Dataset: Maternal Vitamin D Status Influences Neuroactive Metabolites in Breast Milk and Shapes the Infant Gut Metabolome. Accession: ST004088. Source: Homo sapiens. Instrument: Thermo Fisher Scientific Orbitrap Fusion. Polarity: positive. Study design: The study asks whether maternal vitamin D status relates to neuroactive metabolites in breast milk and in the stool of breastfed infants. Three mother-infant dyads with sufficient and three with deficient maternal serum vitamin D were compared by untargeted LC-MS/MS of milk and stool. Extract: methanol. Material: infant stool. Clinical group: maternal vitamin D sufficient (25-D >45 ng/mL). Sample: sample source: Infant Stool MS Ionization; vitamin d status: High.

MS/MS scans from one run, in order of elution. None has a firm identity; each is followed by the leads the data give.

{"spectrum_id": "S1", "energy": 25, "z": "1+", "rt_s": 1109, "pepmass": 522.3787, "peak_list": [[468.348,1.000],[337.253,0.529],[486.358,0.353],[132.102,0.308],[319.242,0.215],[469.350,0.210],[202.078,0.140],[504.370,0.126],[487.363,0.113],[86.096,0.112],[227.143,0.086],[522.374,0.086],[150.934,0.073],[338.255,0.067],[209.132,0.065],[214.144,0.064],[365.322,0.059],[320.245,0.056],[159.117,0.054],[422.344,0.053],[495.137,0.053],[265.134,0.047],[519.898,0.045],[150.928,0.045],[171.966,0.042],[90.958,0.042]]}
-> Likely Leucocholic acid, CC(C)CC(NC(=O)CCC(C)C1CCC2C3C(O)CC4CC(O)CCC4(C)C3CC(O)C12C)C(=O)O or a close isomer (C30H51NO6, [M+H]+). Class: Steroids and steroid derivatives. (p = 0.87).
Peak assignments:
- m/z 522.374 C30H52NO6+ (precursor)
- m/z 504.370 C30H50NO5+ loss of H2O
- m/z 486.358 C30H48NO4+ loss of 2 H2O
- m/z 468.348 C30H46NO3+ loss of 3 H2O
- m/z 227.143 C16H19O+
- m/z 214.144 C11H20NO3+
- m/z 209.132 C16H17+
- m/z 159.117 C12H15+
- m/z 132.102 C6H14NO2+
- m/z 86.096 C5H12N+
Structure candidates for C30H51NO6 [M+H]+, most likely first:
- 0.31 Leucocholic acid, CC(C)CC(NC(=O)CCC(C)C1CCC2C3C(O)CC4CC(O)CCC4(C)C3CC(O)C12C)C(=O)O
- 0.09 Ile-CA, CCC(C)C(NC(=O)CCC(C)C1CCC2C3C(O)CC4CC(O)CCC4(C)C3CC(O)C12C)C(=O)O
- 0.07 CC(CCC(=O)NCCCCCC(=O)O)C1CCC2C3C(O)CC4CC(O)CCC4(C)C3CC(O)C12C
- 0.53 other

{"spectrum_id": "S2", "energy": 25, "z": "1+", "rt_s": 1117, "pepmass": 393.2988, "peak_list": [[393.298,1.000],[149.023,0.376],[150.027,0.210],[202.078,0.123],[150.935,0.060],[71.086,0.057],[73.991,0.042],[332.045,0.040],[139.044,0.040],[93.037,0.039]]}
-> The ion is C22H42NaO4+. This ion alone may not settle the call.

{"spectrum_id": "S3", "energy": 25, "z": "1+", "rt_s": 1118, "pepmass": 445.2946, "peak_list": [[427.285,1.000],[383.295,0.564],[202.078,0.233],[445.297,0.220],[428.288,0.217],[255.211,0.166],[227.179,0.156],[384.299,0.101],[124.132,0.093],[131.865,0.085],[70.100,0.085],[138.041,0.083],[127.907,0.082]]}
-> Ion formula probably C27H41O5+. (p = 0.64).
Peak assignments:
- m/z 445.297 C27H41O5+ (precursor)
- m/z 427.285 C27H39O4+ loss of H2O
- m/z 383.295 C26H39O2+ loss of CH2O3
- m/z 255.211 C19H27+
- m/z 227.179 C17H23+

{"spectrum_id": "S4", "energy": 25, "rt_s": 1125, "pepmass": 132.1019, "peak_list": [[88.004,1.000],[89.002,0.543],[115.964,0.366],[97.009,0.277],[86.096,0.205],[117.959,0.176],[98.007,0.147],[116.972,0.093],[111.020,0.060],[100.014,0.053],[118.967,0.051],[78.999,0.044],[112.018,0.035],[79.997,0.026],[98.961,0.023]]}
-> Likely formula C6H13NO2 ([M+H]+, ion C6H14NO2+). Much of the strong signal is not assigned to this ion.

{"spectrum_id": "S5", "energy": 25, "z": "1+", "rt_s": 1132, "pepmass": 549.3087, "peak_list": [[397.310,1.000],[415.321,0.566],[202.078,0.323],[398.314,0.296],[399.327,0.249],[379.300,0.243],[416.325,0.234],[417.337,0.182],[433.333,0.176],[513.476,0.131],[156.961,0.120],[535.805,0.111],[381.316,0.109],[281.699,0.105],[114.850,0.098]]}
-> Ion formula probably C27H49O9S+.

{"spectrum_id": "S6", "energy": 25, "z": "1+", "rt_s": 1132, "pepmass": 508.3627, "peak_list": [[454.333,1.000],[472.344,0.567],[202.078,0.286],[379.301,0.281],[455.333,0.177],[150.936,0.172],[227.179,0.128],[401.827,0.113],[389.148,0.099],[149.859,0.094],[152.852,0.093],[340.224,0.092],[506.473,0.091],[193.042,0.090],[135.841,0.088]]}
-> Likely formula C29H49NO6 ([M+H]+, ion C29H50NO6+). Class: Steroids and steroid derivatives. (p = 0.73).
Peak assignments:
- m/z 454.333 C29H44NO3+ loss of 3 H2O
- m/z 379.301 C27H39O+
- m/z 227.179 C17H23+

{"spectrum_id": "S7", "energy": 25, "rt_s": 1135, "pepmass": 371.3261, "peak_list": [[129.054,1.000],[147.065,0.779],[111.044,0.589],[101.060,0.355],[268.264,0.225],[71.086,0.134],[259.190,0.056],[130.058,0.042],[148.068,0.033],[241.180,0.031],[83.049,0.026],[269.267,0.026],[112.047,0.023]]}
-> Ion formula probably C21H43N2O3+. The call may need more than this one scan. (p = 0.55) The spectrum may be mixed.
Peak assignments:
- m/z 268.264 C17H34NO+
- m/z 129.054 C6H9O3+
- m/z 111.044 C6H7O2+
- m/z 101.060 C5H9O2+
- m/z 71.086 C5H11+

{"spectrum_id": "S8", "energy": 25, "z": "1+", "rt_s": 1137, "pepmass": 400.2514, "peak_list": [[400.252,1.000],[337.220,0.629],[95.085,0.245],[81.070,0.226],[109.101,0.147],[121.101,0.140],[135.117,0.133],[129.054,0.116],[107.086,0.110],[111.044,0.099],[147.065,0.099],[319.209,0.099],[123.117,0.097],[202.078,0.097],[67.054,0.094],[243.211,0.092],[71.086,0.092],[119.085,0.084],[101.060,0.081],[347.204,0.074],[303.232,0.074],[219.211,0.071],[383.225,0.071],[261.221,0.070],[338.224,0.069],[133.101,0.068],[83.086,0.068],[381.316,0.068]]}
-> Ion formula probably C21H38NO4S+. The call may need more than this one scan. (p = 0.65).
Peak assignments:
- m/z 400.252 C21H38NO4S+ (precursor)
- m/z 383.225 C21H35O4S+ loss of NH3
- m/z 347.204 C21H31O2S+ loss of 2 H2O + NH3
- m/z 337.220 C20H33O2S+ loss of CH5NO2
- m/z 319.209 C20H31OS+ loss of CH7NO3
- m/z 303.232 C20H31O2+ loss of CH7NO2S
- m/z 261.221 C18H29O+
- m/z 243.211 C18H27+
- m/z 219.211 C16H27+
- m/z 147.065 C6H11O4+
- m/z 135.117 C10H15+
- m/z 133.101 C10H13+
- m/z 129.054 C6H9O3+
- m/z 123.117 C9H15+
- m/z 121.101 C9H13+
- m/z 119.085 C9H11+
- m/z 111.044 C6H7O2+
- m/z 109.101 C8H13+
- m/z 107.086 C8H11+
- m/z 101.060 C5H9O2+
- m/z 95.085 C7H11+
- m/z 83.086 C6H11+
- m/z 81.070 C6H9+
- m/z 71.086 C5H11+
- m/z 67.054 C5H7+

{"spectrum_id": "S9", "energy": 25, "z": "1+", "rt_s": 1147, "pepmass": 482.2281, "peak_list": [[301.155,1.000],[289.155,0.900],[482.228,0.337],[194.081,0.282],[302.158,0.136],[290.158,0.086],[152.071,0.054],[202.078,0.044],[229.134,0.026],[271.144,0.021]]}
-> Likely formula C26H31N3O6 ([M+H]+, ion C26H32N3O6+). (p = 0.89).
Peak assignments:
- m/z 482.228 C26H32N3O6+ (precursor)
- m/z 301.155 C17H21N2O3+
- m/z 289.155 C16H21N2O3+
- m/z 194.081 C10H12NO3+
- m/z 152.071 C8H10NO2+

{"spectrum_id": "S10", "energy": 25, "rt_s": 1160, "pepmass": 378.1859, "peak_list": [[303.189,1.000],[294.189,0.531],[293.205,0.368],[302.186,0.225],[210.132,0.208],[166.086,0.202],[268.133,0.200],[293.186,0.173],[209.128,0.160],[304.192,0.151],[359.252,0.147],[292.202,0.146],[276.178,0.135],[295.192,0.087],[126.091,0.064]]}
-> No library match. Formula: undetermined. By mass alone: 166.086 C9H12NO2+, 126.091 C7H12NO+. The spectrum may be mixed.

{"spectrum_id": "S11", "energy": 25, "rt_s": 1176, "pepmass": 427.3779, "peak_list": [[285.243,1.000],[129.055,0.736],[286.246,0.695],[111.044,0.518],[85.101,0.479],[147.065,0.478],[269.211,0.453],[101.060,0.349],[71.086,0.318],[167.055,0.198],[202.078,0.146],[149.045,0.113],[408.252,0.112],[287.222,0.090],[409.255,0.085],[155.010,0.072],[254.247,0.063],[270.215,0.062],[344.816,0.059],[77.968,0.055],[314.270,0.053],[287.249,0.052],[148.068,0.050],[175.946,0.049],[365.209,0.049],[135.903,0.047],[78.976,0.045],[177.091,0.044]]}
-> Ion formula probably C26H51O4+. Class: Fatty Acyls. (p = 0.79).
Peak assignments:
- m/z 287.222 C16H31O4+
- m/z 285.243 C17H33O3+
- m/z 269.211 C16H29O3+
- m/z 147.065 C6H11O4+
- m/z 129.055 C6H9O3+
- m/z 111.044 C6H7O2+
- m/z 101.060 C5H9O2+
- m/z 85.101 C6H13+
- m/z 71.086 C5H11+
Structure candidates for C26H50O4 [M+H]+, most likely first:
- 0.30 bis(8-methylnonyl) hexanedioate, CC(C)CCCCCCCOC(=O)CCCCC(=O)OCCCCCCCC(C)C
- 0.08 didecyl hexanedioate, CCCCCCCCCCOC(=O)CCCCC(=O)OCCCCCCCCCC
- 0.62 other

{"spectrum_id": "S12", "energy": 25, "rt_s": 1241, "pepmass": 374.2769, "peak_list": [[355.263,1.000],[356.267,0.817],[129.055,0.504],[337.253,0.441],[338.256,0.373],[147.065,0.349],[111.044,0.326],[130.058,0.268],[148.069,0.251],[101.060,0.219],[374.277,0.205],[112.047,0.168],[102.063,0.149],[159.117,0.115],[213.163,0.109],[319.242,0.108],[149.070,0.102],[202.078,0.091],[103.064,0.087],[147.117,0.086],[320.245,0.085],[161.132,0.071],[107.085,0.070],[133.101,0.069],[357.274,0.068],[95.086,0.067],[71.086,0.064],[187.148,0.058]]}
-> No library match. Formula: undetermined. Neutral losses: H2O to 356.267, 2 H2O to 338.256. By mass alone: 161.132 C12H17+, 159.117 C12H15+, 147.117 C11H15+, 147.065 C6H11O4+, 133.101 C10H13+, 129.055 C6H9O3+, 111.044 C6H7O2+, 107.085 C8H11+, 101.060 C5H9O2+, 95.086 C7H11+, 71.086 C5H11+.

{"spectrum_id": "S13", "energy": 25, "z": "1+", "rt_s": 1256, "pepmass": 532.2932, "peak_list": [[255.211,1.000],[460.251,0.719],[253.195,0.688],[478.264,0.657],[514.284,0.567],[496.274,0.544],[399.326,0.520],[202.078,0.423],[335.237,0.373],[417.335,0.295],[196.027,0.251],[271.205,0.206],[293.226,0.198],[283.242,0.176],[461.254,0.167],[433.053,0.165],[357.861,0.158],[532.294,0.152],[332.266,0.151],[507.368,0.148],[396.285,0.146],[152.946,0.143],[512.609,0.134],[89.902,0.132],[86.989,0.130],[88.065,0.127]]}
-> Ion formula probably C26H46NO8S+. Class: Steroids and steroid derivatives. (p = 0.79).
Peak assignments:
- m/z 532.294 C26H46NO8S+ (precursor)
- m/z 514.284 C26H44NO7S+ loss of H2O
- m/z 496.274 C26H42NO6S+ loss of 2 H2O
- m/z 478.264 C26H40NO5S+ loss of 3 H2O
- m/z 460.251 C26H38NO4S+ loss of H8O4
- m/z 335.237 C24H31O+
- m/z 283.242 C21H31+
- m/z 271.205 C19H27O+
- m/z 255.211 C19H27+
- m/z 253.195 C19H25+
- m/z 196.027 C5H10NO5S+
Structure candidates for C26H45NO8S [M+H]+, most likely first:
- 0.15 CCC12CCC(O)CC1C(O)C(O)C1C3CCC(C(C)CCC(=O)NCCS(=O)(=O)O)C3C(O)CC12
- 0.12 CC(CCC(=O)NCCS(=O)(=O)O)C1CCC2C3C(O)CC4C(O)C(O)CCC4(C)C3CC(O)C12C
- 0.06 CC(CC(O)C(=O)NCCS(=O)(=O)O)C1CC(O)C2C3C(O)CC4CC(O)CCC4(C)C3CCC12C
- 0.06 CC(CC(O)C(=O)NCCS(=O)(=O)O)C1CCC2C3C(O)CC4CC(O)CCC4(C)C3CC(O)C12C
- 0.04 CC(CCC(=O)NCCS(=O)(=O)O)C1CCC2C3C(O)C(O)C4CC(O)CCC4(C)C3CC(O)C12C (in silico)
- 0.57 other

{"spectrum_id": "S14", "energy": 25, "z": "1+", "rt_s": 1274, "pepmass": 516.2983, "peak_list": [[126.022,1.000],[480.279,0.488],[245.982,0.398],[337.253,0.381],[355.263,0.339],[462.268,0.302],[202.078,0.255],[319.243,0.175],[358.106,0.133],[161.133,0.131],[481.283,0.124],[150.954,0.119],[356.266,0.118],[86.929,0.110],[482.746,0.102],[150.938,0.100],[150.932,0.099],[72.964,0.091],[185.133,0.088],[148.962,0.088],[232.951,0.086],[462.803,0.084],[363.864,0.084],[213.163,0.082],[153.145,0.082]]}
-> Tentatively taurohyocholic acid, CC(CCC(=O)NCCS(=O)(=O)O)C1CCC2C3C(O)C(O)C4CC(O)CCC4(C)C3CCC12C or a related isomer (C26H45NO7S, [M+H]+). Class: Steroids and steroid derivatives. (p = 0.53).
Peak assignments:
- m/z 480.279 C26H42NO5S+ loss of 2 H2O
- m/z 462.268 C26H40NO4S+ loss of 3 H2O
- m/z 355.263 C24H35O2+
- m/z 337.253 C24H33O+
- m/z 319.243 C24H31+
- m/z 245.982 C8H6O7S+•
- m/z 213.163 C16H21+
- m/z 185.133 C14H17+
- m/z 161.133 C12H17+
- m/z 126.022 C2H8NO3S+
Structure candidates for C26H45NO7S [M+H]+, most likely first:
- 0.26 CC(CCC(=O)O)C1CCC2C3C(O)CC4CC(NCCS(=O)(=O)O)CCC4(C)C3CC(O)C12C
- 0.16 taurohyocholic acid, CC(CCC(=O)NCCS(=O)(=O)O)C1CCC2C3C(O)C(O)C4CC(O)CCC4(C)C3CCC12C
- 0.08 CC(CCC(=O)NCCS(=O)(=O)O)C1CCC2C3(O)CCC4CC(O)CCC4(C)C3CC(O)C12C
- 0.03 CC(CCC(=O)NCCS(=O)(=O)O)C1CCC2C3C(O)CC4CC(O)CCC4(C)C3C(O)CC12C
- 0.47 other

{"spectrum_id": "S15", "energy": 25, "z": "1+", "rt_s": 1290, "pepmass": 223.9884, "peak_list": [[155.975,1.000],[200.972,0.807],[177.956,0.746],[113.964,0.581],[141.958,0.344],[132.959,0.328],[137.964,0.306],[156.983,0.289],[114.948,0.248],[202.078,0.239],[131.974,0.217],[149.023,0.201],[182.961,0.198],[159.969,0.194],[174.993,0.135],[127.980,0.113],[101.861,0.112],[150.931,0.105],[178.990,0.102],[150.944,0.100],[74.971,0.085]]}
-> Reads as inorganic or metal-containing ion. (p = 0.80)
